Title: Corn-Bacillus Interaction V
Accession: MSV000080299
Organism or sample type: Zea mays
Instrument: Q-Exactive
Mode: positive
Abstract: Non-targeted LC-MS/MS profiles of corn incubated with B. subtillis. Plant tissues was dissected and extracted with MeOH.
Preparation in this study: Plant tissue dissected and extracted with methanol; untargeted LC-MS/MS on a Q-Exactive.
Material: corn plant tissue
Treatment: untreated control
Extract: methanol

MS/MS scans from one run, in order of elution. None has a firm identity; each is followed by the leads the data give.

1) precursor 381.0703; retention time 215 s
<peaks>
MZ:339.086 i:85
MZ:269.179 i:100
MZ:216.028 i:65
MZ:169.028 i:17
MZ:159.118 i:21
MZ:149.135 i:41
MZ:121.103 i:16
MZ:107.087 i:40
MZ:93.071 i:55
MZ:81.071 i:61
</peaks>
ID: Small ions: 93.071 C7H9+, 81.071 C6H9+.

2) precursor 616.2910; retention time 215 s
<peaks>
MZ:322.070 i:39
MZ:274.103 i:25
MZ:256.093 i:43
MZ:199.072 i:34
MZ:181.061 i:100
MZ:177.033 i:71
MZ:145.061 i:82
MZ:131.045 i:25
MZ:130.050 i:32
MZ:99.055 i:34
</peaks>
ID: Small ions: 145.061 C5H9N2O3+, 130.050 C5H8NO3+, 99.055 C4H7N2O+.

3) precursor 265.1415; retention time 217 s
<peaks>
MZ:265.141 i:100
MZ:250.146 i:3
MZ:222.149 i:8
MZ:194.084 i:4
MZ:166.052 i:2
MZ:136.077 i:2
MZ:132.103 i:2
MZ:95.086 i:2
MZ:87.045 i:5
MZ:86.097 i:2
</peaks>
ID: Small ions: 95.086 C7H11+, 87.045 C4H7O2+, 86.097 C5H12N+. Commonly read as 86.097 (leucine or isoleucine immonium), though other structures fit.
